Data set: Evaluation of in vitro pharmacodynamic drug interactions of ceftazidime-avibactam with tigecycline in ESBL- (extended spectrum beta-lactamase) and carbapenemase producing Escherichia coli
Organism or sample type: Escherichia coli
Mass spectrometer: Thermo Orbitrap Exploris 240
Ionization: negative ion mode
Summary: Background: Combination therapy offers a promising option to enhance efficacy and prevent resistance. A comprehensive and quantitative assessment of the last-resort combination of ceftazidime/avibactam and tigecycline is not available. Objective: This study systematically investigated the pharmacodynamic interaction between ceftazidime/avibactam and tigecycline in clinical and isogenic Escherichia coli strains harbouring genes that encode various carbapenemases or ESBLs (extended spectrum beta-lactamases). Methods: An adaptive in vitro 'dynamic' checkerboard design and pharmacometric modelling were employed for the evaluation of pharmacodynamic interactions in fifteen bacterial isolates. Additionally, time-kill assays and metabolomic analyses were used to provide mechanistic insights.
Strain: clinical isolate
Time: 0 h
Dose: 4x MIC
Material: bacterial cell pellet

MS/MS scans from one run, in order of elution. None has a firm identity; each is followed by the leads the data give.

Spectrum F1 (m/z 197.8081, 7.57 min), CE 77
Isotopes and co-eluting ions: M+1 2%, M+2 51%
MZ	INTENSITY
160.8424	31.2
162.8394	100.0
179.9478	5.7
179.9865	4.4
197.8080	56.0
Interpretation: Likely inorganic or metal-containing ion.

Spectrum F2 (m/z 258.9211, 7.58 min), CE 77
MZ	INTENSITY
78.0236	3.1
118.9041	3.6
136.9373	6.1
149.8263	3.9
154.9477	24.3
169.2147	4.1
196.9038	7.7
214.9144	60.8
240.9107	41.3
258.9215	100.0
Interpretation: Likely inorganic or metal-containing ion.

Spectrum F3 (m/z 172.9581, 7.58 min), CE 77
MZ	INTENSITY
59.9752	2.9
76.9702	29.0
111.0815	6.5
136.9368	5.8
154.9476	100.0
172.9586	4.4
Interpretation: Likely inorganic or metal-containing ion. A better scan would help confirm this. The spectrum may be mixed.
